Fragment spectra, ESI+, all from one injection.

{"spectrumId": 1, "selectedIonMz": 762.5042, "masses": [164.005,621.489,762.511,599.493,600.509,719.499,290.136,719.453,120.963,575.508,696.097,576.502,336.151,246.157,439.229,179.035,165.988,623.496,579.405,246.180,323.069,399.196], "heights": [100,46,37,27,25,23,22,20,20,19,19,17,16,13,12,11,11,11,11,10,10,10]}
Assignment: Best ion formula, uncertain: C41H74NNaO8P+. Class: Glycerophospholipids. Retention time: 10.0 min.
Peak formulas, by exact mass: 762.511 C41H74NNaO8P+ (precursor) | 719.499 C40H73NaO7P+ | 719.453 C38H67NNaO8P+• | 576.502 C36H66NO4+ | 179.035 C9H7O4+ | 165.988 CH6NNaO5P+

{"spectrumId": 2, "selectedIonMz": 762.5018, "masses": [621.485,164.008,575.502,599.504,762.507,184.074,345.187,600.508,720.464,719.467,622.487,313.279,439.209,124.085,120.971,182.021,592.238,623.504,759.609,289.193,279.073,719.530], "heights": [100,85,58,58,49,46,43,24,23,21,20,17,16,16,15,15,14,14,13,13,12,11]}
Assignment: Best ion formula, uncertain: C41H74NNaO8P+. Class: Glycerophospholipids. Retention time: 9.6 min.
Peak formulas, by exact mass: 762.507 C41H74NNaO8P+ (precursor) | 720.464 C38H68NNaO8P+ | 719.467 C39H69NaO8P+ | 621.485 C39H66NaO4+ | 313.279 C22H35N+• | 164.008 C2H8NNaO4P+

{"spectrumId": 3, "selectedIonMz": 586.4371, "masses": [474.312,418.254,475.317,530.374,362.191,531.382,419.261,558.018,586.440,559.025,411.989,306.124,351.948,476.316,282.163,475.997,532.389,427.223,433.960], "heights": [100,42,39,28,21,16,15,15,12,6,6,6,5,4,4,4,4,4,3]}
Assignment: Likely formula C36H60NO3P ([M+H]+, ion C36H61NO3P+). Class: Benzene and substituted derivatives. Retention time: 9.8 min.
Possible structures for C36H60NO3P [M+H]+ (probability): CCCCN(CCCC)P(=O)(Oc1ccc(C(C)(C)C)cc1C(C)(C)C)Oc1ccc(C(C)(C)C)cc1C(C)(C)C (in silico) 0.11 | CC(C)(C)c1cc(C(C)(C)C)c(OP(N)(=O)Oc2c(C(C)(C)C)cc(C(C)(C)C)cc2C(C)(C)C)c(C(C)(C)C)c1 (in silico) 0.03 | other 0.86
Peak formulas, by exact mass: 586.440 C36H61NO3P+ (precursor) | 531.382 C32H54NO3P+• | 530.374 C32H53NO3P+ | 474.312 C28H45NO3P+ | 419.261 C24H38NO3P+• | 418.254 C24H37NO3P+ | 306.124 C16H21NO3P+

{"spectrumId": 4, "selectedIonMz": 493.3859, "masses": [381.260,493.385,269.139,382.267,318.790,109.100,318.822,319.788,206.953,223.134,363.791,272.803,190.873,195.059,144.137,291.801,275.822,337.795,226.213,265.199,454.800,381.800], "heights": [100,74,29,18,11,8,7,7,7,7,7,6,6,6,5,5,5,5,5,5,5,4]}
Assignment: Likely formula C28H54O5 ([M+Na]+, ion C28H54NaO5+). This scan alone may not settle the call. Retention time: 9.6 min.
Possible structures for C28H54O5 [M+Na]+ (probability): 2-ethylhexyl 6-[6-(2-ethylhexoxy)-6-oxohexoxy]hexanoate, CCCCC(CC)COC(=O)CCCCCOCCCCCC(=O)OCC(CC)CCCC 0.17 | other 0.83
Peak formulas, by exact mass: 493.385 C28H54NaO5+ (precursor) | 381.260 C20H38NaO5+ | 265.199 C13H29O5+ | 223.134 C13H19O3+ | 109.100 C8H13+

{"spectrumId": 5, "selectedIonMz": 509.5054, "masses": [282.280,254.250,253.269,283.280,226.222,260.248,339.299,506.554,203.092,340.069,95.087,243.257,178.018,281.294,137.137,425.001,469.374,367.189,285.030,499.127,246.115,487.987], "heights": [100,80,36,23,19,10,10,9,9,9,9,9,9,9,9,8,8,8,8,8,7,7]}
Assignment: Tentatively N-[2-(tetradecanoylamino)ethyl]hexadecanamide, CCCCCCCCCCCCCCCC(=O)NCCNC(=O)CCCCCCCCCCCCC or a related isomer (C32H64N2O2, [M+H]+). This scan alone may not settle the call. Retention time: 9.7 min.
Possible structures for C32H64N2O2 [M+H]+ (probability): N-[2-(tetradecanoylamino)ethyl]hexadecanamide, CCCCCCCCCCCCCCCC(=O)NCCNC(=O)CCCCCCCCCCCCC 0.63 | other 0.37
Peak formulas, by exact mass: 339.299 C20H39N2O2+ | 282.280 C18H36NO+ | 281.294 C18H37N2+ | 254.250 C16H32NO+

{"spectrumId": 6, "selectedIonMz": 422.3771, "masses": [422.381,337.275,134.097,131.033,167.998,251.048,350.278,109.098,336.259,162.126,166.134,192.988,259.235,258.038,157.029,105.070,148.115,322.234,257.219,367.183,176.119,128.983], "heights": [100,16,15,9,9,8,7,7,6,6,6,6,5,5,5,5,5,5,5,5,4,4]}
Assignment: Best ion formula, uncertain: C30H48N+. This scan alone may not settle the call. Retention time: 9.6 min.

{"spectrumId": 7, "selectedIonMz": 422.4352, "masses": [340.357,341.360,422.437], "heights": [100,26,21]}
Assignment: Likely N-cyclohexyldocosanamide, CCCCCCCCCCCCCCCCCCCCCC(=O)NC1CCCCC1 or a close isomer (C28H55NO, [M+H]+). Class: Fatty Acyls. Retention time: 9.9 min.
Possible structures for C28H55NO [M+H]+ (probability): N-cyclohexyldocosanamide, CCCCCCCCCCCCCCCCCCCCCC(=O)NC1CCCCC1 0.74 | other 0.26
Peak formulas, by exact mass: 422.437 C28H56NO+ (precursor) | 340.357 C22H46NO+

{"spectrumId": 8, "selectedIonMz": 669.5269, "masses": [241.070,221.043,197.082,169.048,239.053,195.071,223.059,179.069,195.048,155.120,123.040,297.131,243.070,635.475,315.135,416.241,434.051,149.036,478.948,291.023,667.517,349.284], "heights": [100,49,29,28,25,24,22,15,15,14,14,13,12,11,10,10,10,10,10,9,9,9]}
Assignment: Best ion formula, uncertain: C39H73O8+. Retention time: 10.0 min.
Peak formulas, by exact mass: 416.241 C21H36O8+• | 241.070 C11H13O6+ | 239.053 C11H11O6+ | 223.059 C11H11O5+ | 197.082 C10H13O4+ | 179.069 C10H11O3+

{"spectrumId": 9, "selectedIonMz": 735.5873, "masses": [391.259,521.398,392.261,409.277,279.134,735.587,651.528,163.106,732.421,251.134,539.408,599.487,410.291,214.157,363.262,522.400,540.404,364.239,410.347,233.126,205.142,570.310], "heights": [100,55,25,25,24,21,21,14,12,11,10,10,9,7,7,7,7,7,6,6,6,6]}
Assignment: Best ion formula, uncertain: C43H79N2O7+. Retention time: 9.8 min.
Peak formulas, by exact mass: 735.587 C43H79N2O7+ (precursor) | 651.528 C38H71N2O6+ | 599.487 C35H67O7+ | 539.408 C30H55N2O6+ | 521.398 C30H53N2O5+ | 410.291 C23H40NO5+ | 391.259 C22H35N2O4+ | 279.134 C14H19N2O4+

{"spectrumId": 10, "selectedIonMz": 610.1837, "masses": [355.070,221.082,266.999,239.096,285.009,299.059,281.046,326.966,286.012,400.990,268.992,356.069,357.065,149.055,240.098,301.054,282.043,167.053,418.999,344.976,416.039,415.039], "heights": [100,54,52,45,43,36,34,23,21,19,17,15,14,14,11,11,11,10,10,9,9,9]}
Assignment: Likely siloxane background ion. This scan alone may not settle the call. Retention time: 10.2 min.

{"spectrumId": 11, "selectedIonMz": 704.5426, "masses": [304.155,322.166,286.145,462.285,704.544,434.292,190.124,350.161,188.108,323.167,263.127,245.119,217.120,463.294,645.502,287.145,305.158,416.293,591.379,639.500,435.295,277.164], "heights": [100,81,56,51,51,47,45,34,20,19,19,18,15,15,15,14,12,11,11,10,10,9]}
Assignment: Best ion formula, uncertain: C42H74NO7+. This scan alone may not settle the call. Retention time: 10.2 min.
Peak formulas, by exact mass: 704.544 C42H74NO7+ (precursor) | 645.502 C39H67NO6+• | 639.500 C41H67O5+ | 463.294 C26H41NO6+• | 462.285 C26H40NO6+ | 434.292 C25H40NO5+ | 416.293 C26H40O4+• | 350.161 C18H24NO6+ | 322.166 C17H24NO5+ | 304.155 C17H22NO4+ | 287.145 C21H19O+ | 286.145 C17H20NO3+ | 277.164 C13H25O6+ | 263.127 C15H19O4+ | 245.119 C15H17O3+ | 190.124 C12H16NO+ | 188.108 C12H14NO+

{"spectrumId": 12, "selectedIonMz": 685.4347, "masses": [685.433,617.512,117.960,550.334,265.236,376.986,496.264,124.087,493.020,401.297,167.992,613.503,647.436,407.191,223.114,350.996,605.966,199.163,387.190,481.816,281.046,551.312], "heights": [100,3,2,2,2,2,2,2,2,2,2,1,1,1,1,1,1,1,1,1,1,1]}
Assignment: Best ion formula, uncertain: C42H63NaO4P+. Another ion of the same compound would help confirm this. Retention time: 10.3 min.

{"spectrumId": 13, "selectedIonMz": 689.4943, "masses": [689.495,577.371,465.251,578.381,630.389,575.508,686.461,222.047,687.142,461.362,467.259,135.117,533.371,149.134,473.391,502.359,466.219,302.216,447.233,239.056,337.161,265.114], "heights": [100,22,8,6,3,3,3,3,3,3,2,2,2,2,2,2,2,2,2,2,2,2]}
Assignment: Low-mass fragments fit 149.134 C11H17+, 135.117 C10H15+. No formula scored well. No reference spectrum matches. Retention time: 10.0 min.

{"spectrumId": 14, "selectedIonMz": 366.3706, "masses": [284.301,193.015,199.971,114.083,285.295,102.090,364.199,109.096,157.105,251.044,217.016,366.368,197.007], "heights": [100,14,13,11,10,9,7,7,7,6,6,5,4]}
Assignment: Composition C24H48NO+; not identified further. This scan alone may not settle the call. Some main peaks are unassigned, so the spectrum may be mixed. Retention time: 9.7 min.

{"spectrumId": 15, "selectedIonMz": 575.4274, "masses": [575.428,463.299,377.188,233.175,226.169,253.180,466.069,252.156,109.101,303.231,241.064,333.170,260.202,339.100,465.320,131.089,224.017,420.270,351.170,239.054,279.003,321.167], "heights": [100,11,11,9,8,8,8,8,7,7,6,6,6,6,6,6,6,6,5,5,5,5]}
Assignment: Best ion formula, uncertain: C33H60NaO6+. This scan alone may not settle the call. Retention time: 9.7 min.

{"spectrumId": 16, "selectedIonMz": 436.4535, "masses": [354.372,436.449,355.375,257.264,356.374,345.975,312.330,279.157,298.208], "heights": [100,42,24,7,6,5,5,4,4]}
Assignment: Best ion formula, uncertain: C29H58NO+. This scan alone may not settle the call. Retention time: 10.2 min.
Peak formulas, by exact mass: 436.449 C29H58NO+ (precursor) | 354.372 C23H48NO+

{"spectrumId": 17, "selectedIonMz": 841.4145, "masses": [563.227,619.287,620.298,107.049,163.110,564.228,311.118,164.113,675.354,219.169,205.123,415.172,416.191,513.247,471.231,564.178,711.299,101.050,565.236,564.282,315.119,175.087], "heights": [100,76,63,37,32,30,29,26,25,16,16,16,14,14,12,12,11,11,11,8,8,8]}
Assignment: Best ion formula, uncertain: C49H61O12+. This scan alone may not settle the call. Retention time: 9.8 min.
Possible structures for C49H60O12 [M+H]+ (probability): CC(C)(C)c1cc(CCC(=O)OCC(COC(=O)CCc2ccc(O)cc2)(COC(=O)CCc2ccc(O)cc2)COC(=O)CCc2ccc(O)cc2)cc(C(C)(C)C)c1O 0.14 | other 0.86
Peak formulas, by exact mass: 675.354 C40H51O9+ | 620.298 C36H44O9+• | 619.287 C36H43O9+ | 564.178 C34H28O8+• | 563.227 C32H35O9+ | 471.231 C34H31O2+ | 315.119 C25H15+ | 205.123 C13H17O2+ | 107.049 C7H7O+

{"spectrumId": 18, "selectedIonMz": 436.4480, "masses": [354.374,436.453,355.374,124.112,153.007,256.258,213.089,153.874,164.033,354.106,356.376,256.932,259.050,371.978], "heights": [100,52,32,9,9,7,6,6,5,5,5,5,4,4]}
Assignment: Best ion formula, uncertain: C29H58NO+. This scan alone may not settle the call. Retention time: 10.2 min.
Possible structures for C29H57NO [M+H]+ (probability): N-cyclohexyl-N-methyldocosanamide, CCCCCCCCCCCCCCCCCCCCCC(=O)N(C)C1CCCCC1 0.07 | CCCCCCCCCCCCCCCCCCCCCCC(=O)NC1CCCCC1 (in silico) 0.06 | other 0.87
Peak formulas, by exact mass: 436.453 C29H58NO+ (precursor) | 354.374 C23H48NO+ | 124.112 C8H14N+

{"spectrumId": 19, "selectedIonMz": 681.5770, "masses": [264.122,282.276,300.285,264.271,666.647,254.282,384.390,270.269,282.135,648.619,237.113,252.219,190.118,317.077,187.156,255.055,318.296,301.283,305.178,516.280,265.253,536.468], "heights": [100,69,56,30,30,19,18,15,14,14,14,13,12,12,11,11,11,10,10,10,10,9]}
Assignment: Best ion formula, uncertain: C40H77N2O6+. This scan alone may not settle the call. Retention time: 9.6 min.

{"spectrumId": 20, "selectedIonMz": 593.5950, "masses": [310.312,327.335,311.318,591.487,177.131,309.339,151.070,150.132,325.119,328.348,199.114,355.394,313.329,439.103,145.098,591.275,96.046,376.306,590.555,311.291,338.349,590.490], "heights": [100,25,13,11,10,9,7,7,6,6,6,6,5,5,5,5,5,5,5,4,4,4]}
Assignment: Likely formula C38H76N2O2 ([M+H]+, ion C38H77N2O2+). Retention time: 9.6 min.
Possible structures for C38H76N2O2 [M+H]+ (probability): CCCCCCCCCCCCCCCCCC(=O)NCCNC(=O)CCCCCCCCCCCCCCCCC 0.38 | CC(C)CCCCCCCCCCCCCCC(=O)NCCNC(=O)CCCCCCCCCCCCCCC(C)C 0.12 | other 0.50
Peak formulas, by exact mass: 355.394 C24H51O+ | 327.335 C20H43N2O+ | 310.312 C20H40NO+ | 145.098 C6H13N2O2+

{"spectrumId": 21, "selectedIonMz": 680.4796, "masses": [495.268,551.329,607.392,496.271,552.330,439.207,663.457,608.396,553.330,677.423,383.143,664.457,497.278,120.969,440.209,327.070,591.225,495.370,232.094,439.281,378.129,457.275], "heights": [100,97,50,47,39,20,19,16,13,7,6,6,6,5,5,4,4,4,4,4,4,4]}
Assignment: Likely Tris(2,4-di-tert-butylphenyl)phosphate, CC(C)(C)c1ccc(OP(=O)(Oc2ccc(C(C)(C)C)cc2C(C)(C)C)Oc2ccc(C(C)(C)C)cc2C(C)(C)C)c(C(C)(C)C)c1 (C42H63O4P, [M+NH4]+). Class: Organic phosphoric acids and derivatives. Retention time: 10.3 min.
Possible structures for C42H63O4P [M+NH4]+ (probability): Tris(2,4-di-tert-butylphenyl)phosphate, CC(C)(C)c1ccc(OP(=O)(Oc2ccc(C(C)(C)C)cc2C(C)(C)C)Oc2ccc(C(C)(C)C)cc2C(C)(C)C)c(C(C)(C)C)c1 0.78 | other 0.22
Peak formulas, by exact mass: 663.457 C42H64O4P+ | 607.392 C38H56O4P+ | 553.330 C33H48NO4P+• | 551.329 C34H48O4P+ | 495.268 C30H40O4P+ | 439.207 C26H32O4P+ | 383.143 C22H24O4P+ | 120.969 C2H2O4P+

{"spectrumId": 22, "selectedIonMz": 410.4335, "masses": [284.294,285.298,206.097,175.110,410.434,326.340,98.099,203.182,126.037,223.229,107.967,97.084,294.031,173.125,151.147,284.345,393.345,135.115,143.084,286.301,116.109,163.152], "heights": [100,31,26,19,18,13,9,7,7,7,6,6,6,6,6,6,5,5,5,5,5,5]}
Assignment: Likely formula C27H55NO ([M+H]+, ion C27H56NO+). Class: Fatty Acyls. Retention time: 9.7 min.
Possible structures for C27H55NO [M+H]+ (probability): N-nonyloctadecanamide, CCCCCCCCCCCCCCCCCC(=O)NCCCCCCCCC 0.41 | N-(7-methyloctyl)octadecanamide, CCCCCCCCCCCCCCCCCC(=O)NCCCCCCC(C)C 0.18 | other 0.41
Peak formulas, by exact mass: 410.434 C27H56NO+ (precursor) | 326.340 C21H44NO+ | 284.294 C18H38NO+ | 151.147 C11H19+

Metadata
Sample origin: Trachymyrmex septentrionalis fungus garden (with Leucoagaricus fungus)
Instrument: maXis
Material: fungus garden
Setting: Georgia (colony collection site)
Extract: dichloromethane-methanol 2:1
Method: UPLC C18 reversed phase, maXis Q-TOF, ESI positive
Health: healthy
Latitude and longitude as deposited: 33.08 N, 81.77 W
Project: Fungus-growing T. septentrionalis Gardens Extracts LC-MS/MS
